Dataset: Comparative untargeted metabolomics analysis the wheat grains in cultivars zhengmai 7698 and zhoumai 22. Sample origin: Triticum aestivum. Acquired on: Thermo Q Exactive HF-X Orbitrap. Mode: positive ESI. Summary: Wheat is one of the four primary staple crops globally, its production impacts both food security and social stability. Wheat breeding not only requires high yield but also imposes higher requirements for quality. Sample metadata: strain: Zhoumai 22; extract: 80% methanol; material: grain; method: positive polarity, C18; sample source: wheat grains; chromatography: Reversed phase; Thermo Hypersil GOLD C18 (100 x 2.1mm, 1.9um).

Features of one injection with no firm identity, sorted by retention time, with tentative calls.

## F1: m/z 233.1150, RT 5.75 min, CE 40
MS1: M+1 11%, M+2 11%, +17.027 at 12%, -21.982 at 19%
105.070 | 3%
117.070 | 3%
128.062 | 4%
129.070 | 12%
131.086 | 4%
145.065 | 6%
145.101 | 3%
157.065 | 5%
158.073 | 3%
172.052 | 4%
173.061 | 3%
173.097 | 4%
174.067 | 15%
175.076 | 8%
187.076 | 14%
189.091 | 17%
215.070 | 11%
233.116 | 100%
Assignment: Fragments with one fitting formula: 145.101 C11H13+, 105.070 C8H9+. No confident formula. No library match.

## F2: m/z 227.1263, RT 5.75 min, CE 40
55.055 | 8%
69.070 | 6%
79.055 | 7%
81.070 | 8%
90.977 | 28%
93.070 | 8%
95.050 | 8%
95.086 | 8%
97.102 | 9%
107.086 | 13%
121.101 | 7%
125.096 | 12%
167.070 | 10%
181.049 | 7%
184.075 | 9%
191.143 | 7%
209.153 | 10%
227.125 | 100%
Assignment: Fragments with one fitting formula: 107.086 C8H11+, 97.102 C7H13+, 95.050 C6H7O+. No confident formula. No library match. The spectrum may be mixed.

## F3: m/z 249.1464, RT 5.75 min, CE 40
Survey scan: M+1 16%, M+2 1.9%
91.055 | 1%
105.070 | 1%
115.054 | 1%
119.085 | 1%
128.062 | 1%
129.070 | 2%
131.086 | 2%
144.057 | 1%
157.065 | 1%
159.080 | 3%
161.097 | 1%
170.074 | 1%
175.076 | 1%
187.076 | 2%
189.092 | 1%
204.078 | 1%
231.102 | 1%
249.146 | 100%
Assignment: Composition C13H22NaO3+; not identified further. Another ion of the same compound would help confirm this.

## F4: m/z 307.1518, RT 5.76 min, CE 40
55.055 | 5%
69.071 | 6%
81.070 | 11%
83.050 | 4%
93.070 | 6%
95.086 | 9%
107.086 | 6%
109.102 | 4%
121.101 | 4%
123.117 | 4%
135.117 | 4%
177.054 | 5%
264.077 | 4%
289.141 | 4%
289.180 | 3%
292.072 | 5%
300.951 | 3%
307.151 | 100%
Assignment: Losses from the precursor: H2O to 289.141. Fragments: 107.086 C8H11+, 95.086 C7H11+, 81.070 C6H9+, 69.071 C5H9+. Ion C15H24NaO5+, likely [M+Na]+ of C15H24O5; structure open. The spectrum may be mixed.

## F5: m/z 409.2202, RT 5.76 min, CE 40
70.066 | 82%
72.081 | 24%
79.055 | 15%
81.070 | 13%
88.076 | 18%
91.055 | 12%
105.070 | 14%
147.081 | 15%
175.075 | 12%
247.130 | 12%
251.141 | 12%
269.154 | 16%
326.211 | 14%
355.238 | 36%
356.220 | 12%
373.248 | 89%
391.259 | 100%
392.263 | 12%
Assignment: Fragments with one fitting formula: 88.076 C4H10NO+, 72.081 C4H10N+, 70.066 C4H8N+. Often a marker: 70.066 (proline immonium); isomers are possible. No confident formula. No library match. The spectrum may be mixed.

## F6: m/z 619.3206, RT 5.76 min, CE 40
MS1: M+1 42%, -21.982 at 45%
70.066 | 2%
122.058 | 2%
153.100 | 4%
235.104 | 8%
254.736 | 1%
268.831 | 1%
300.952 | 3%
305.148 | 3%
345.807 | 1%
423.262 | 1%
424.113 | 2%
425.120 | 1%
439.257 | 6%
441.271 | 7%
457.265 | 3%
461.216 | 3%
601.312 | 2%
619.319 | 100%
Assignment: Losses from the precursor: H2O to 601.312, C6H12O6 to 439.257. Fragments with one fitting formula: 70.066 C4H8N+. Often a marker: 70.066 (proline immonium); isomers are possible. No confident formula. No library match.

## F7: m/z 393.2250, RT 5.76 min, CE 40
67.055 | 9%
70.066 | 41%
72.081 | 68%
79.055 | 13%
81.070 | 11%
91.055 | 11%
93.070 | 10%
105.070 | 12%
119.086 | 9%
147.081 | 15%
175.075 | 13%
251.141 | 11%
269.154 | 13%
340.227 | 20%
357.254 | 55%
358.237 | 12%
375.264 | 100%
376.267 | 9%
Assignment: Fragments with one fitting formula: 79.055 C6H7+, 72.081 C4H10N+, 70.066 C4H8N+. Often a marker: 70.066 (proline immonium); isomers are possible. No confident formula. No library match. The spectrum may be mixed.

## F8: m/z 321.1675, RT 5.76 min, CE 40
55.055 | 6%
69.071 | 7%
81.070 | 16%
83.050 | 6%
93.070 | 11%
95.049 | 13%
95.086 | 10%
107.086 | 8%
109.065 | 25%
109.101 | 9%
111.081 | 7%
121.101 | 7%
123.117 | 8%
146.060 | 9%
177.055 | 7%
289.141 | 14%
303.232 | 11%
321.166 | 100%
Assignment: Ion C16H26NaO5+, likely [M+Na]+ of C16H26O5; structure open. A better scan would help confirm this. The spectrum may be mixed.

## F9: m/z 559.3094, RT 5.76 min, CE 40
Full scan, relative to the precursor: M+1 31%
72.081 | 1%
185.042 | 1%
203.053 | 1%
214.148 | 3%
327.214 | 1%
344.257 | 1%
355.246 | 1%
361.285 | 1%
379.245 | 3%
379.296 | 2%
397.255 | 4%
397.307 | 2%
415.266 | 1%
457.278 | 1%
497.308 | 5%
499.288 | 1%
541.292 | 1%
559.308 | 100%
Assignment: Fragments with one fitting formula: 72.081 C4H10N+. No confident formula. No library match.

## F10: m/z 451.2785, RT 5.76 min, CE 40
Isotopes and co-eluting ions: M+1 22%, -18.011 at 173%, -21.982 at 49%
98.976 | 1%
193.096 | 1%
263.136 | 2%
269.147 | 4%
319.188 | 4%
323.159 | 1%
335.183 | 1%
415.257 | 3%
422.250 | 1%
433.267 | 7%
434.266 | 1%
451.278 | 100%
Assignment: Candidate ion formulas, none certain: C22H40N2NaO6+ (77% of fragment height). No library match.

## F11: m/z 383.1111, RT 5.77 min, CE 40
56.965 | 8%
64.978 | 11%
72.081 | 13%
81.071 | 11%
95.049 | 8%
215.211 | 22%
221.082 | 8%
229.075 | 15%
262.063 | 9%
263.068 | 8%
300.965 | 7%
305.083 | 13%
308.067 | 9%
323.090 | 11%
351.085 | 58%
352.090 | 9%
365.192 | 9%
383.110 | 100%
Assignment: Losses from the precursor: CH4O to 351.085. Ion formula probably C21H19O7+. A better scan would help confirm this. The spectrum may be mixed.

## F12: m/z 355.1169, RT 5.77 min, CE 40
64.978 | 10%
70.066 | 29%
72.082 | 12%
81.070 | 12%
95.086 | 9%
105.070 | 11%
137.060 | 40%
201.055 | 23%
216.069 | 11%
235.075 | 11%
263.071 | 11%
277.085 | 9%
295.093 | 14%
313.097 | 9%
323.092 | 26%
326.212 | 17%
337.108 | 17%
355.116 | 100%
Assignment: Losses from the precursor: H2O to 337.108, CH4O to 323.092. Candidate ion formulas, none certain: C12H23N2O8S+ (81% of fragment height). The first would be C12H22N2O8S as [M+H]+. Under C12H23N2O8S+: assigned ions: 323.092 C11H19N2O7S+, 137.060 C8H9O2+, 70.066 C4H8N+. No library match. The spectrum may be mixed.

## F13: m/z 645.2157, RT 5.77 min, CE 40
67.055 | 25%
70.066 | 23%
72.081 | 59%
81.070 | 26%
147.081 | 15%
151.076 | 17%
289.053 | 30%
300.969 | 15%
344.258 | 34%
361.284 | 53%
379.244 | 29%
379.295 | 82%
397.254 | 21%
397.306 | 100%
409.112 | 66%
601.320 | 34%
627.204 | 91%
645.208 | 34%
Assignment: Fragments with one fitting formula: 81.070 C6H9+, 72.081 C4H10N+, 67.055 C5H7+. No confident formula. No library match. The spectrum may be mixed.

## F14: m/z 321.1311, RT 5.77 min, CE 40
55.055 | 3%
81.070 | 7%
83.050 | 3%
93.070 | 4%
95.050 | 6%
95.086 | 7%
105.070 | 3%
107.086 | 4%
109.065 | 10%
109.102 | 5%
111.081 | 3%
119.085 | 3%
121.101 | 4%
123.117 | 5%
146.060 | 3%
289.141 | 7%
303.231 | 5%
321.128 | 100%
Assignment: Fragments with one fitting formula: 109.065 C7H9O+, 95.086 C7H11+, 81.070 C6H9+. Candidate ion formulas, none certain: C18H19F2O3+ (90% of fragment height). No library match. The spectrum may be mixed.

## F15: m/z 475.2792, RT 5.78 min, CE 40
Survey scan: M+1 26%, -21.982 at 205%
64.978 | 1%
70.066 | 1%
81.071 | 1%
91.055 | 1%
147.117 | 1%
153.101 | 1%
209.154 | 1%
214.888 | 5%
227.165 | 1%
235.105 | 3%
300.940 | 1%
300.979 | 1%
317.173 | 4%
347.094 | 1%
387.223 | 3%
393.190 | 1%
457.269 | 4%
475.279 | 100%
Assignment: Losses from the precursor: H2O to 457.269. Fragments with one fitting formula: 91.055 C7H7+, 81.071 C6H9+, 70.066 C4H8N+. Often a marker: 70.066 (proline immonium); isomers are possible. No confident formula. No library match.

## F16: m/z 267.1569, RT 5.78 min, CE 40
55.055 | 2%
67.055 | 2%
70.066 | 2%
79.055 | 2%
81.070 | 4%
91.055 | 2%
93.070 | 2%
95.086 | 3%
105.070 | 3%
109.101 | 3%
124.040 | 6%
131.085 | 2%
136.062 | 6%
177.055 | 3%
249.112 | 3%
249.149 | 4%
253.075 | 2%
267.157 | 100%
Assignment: Fragments with one fitting formula: 109.101 C8H13+, 95.086 C7H11+, 81.070 C6H9+. No confident formula. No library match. The spectrum may be mixed.

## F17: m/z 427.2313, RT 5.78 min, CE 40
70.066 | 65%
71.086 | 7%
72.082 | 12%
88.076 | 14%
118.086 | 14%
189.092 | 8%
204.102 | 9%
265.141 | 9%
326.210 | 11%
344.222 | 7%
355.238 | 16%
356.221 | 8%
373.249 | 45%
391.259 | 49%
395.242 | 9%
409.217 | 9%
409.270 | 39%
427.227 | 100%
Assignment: Fragments with one fitting formula: 118.086 C5H12NO2+, 88.076 C4H10NO+, 70.066 C4H8N+. Often a marker: 70.066 (proline immonium); isomers are possible. No confident formula. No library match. The spectrum may be mixed.

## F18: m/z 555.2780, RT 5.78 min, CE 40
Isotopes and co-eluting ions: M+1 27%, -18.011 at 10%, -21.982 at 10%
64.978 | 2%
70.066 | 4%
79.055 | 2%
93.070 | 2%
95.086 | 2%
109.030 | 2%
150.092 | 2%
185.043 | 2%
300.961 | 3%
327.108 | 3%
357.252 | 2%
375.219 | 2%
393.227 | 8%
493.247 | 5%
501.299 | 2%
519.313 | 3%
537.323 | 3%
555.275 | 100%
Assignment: Losses from the precursor: C6H10O5 to 393.227. Fragments with one fitting formula: 150.092 C9H12NO+, 93.070 C7H9+, 70.066 C4H8N+. Often a marker: 70.066 (proline immonium); isomers are possible. No confident formula. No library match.

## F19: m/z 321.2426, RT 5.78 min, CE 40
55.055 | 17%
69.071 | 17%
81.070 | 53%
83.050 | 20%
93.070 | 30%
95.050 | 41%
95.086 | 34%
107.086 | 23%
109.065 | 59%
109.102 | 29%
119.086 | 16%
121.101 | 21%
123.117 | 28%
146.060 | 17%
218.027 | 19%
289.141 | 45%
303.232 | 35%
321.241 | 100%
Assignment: Losses from the precursor: H2O to 303.232. Ion C20H33O3+, likely [M+H]+ of C20H32O3; structure open. The spectrum may be mixed.

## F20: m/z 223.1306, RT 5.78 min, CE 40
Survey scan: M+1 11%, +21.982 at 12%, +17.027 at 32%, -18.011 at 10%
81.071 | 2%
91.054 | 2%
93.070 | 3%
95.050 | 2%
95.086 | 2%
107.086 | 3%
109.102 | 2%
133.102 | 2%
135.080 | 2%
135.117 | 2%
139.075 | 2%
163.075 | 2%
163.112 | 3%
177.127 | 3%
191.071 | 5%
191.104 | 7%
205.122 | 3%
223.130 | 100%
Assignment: Losses from the precursor: CH4O to 191.104. Main product ions: 191.104 C10H16NaO2+, 163.112 C11H15O+, 133.102 C10H13+, 107.086 C8H11+, 95.086 C7H11+, 93.070 C7H9+. Ion C11H20NaO3+, likely [M+Na]+ of C11H20O3; structure open.

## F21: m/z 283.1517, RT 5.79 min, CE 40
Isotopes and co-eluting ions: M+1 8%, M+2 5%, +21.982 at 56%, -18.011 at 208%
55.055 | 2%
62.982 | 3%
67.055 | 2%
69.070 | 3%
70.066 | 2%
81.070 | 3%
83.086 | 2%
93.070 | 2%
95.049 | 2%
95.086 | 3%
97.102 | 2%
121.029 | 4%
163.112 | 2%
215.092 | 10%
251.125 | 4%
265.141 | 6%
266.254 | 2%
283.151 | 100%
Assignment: Fragments with one fitting formula: 95.086 C7H11+, 81.070 C6H9+, 69.070 C5H9+. Candidate ion formulas, none certain: C11H27N2O2S2+ (82% of fragment height). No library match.

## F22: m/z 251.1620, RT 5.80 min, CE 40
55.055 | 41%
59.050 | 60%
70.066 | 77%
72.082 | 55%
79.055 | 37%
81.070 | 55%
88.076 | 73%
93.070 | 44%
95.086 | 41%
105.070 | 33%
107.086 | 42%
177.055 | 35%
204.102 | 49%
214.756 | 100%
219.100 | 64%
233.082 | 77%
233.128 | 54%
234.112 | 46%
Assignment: Fragments with one fitting formula: 88.076 C4H10NO+, 70.066 C4H8N+, 59.050 C3H7O+. Often a marker: 70.066 (proline immonium); isomers are possible. No confident formula. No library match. The spectrum may be mixed.

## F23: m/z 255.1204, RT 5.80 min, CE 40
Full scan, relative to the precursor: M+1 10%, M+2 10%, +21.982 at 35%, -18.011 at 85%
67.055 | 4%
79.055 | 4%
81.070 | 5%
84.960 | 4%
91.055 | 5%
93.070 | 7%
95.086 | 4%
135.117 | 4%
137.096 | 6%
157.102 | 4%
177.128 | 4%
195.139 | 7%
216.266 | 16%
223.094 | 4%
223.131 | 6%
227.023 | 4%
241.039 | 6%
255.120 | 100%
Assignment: Losses from the precursor: CH4O to 223.094. Composition C11H20NaO5+; not identified further. Another ion of the same compound would help confirm this.

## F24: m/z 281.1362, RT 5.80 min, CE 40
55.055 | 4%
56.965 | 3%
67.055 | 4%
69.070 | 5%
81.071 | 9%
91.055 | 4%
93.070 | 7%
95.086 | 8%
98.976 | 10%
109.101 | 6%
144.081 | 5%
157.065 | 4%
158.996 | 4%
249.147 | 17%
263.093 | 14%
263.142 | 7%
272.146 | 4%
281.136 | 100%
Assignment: Ion formula probably C13H22NaO5+. The call may need more than this one scan. The spectrum may be mixed.

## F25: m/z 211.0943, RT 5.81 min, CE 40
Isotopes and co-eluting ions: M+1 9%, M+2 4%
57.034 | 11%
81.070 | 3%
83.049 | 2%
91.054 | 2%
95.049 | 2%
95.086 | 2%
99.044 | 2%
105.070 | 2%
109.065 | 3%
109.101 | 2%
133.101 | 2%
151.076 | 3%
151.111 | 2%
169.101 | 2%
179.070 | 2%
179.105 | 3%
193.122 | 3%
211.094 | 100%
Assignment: Fragments with one fitting formula: 109.101 C8H13+, 81.070 C6H9+, 57.034 C3H5O+. No confident formula. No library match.
